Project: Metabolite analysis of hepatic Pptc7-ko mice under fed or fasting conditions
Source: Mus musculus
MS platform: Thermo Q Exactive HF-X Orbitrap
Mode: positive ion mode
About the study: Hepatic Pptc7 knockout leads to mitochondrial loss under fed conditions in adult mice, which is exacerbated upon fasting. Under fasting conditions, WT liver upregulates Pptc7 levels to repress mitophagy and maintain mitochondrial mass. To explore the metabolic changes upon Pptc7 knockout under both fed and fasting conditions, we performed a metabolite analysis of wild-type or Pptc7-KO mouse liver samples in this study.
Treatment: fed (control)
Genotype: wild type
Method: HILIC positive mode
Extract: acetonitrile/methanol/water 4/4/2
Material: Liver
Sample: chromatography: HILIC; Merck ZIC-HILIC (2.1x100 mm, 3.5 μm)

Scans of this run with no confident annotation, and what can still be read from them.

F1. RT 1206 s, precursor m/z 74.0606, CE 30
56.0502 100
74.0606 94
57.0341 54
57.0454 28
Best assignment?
Best ion formula, uncertain: C3H8NO+. The spectrum may be mixed.
Ranked candidates for C3H7NO [M+H]+: 2-aminoprop-2-en-1-ol, C=C(N)CO: 0.09; N-Methylacetamide, CNC(C)=O: 0.08; Propanamide, CCC(N)=O: 0.07; Aminoacetone, CC(=O)CN: 0.06; 3-aminoprop-2-en-1-ol, NC=CCO: 0.06; not listed: 0.64
Fragment ions: 56.0502 = C3H6N+; 57.0341 = C3H5O+; 74.0606 = C3H8NO+ precursor

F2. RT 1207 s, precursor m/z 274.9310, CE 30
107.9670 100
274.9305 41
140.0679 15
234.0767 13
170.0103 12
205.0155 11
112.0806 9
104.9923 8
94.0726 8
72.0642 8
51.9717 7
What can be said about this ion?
Reads as inorganic or metal-containing ion. A better scan would help confirm this.

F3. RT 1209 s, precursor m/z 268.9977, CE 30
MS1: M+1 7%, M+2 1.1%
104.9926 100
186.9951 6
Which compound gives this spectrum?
Likely salt cluster ion: C6H9O6Na4+.

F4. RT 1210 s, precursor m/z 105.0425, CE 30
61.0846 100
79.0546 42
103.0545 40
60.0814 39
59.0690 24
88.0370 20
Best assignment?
No annotation. The spectrum may be mixed.

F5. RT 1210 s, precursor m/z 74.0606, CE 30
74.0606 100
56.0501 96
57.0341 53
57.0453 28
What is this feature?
Best ion formula, uncertain: C3H8NO+. The spectrum may be mixed.
Ranked candidates for C3H7NO [M+H]+: 2-aminoprop-2-en-1-ol, C=C(N)CO: 0.09; N-Methylacetamide, CNC(C)=O: 0.08; Propanamide, CCC(N)=O: 0.07; Aminoacetone, CC(=O)CN: 0.06; 3-aminoprop-2-en-1-ol, NC=CCO: 0.06; not listed: 0.64
Fragment ions: 56.0501 = C3H6N+; 57.0341 = C3H5O+; 74.0606 = C3H8NO+ precursor

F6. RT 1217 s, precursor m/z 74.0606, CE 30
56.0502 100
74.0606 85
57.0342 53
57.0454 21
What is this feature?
Best ion formula, uncertain: C3H8NO+. The spectrum may be mixed.
Ranked candidates for C3H7NO [M+H]+: 2-aminoprop-2-en-1-ol, C=C(N)CO: 0.09; N-Methylacetamide, CNC(C)=O: 0.08; Propanamide, CCC(N)=O: 0.07; Aminoacetone, CC(=O)CN: 0.06; 3-aminoprop-2-en-1-ol, NC=CCO: 0.06; not listed: 0.64
Fragment ions: 56.0502 = C3H6N+; 57.0342 = C3H5O+; 74.0606 = C3H8NO+ precursor

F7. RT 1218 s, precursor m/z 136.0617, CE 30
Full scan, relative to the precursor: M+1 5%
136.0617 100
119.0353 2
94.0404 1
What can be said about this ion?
Composition C5H6N5+; not identified further.
Fragment ions: 94.0404 = C4H4N3+; 119.0353 = C5H3N4+; 136.0617 = C5H6N5+ precursor

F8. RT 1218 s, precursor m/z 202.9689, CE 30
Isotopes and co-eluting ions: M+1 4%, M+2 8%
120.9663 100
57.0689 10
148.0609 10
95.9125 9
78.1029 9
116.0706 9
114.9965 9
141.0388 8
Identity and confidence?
Likely salt cluster ion: C2H6O6PNa2+. A better scan would help confirm this.
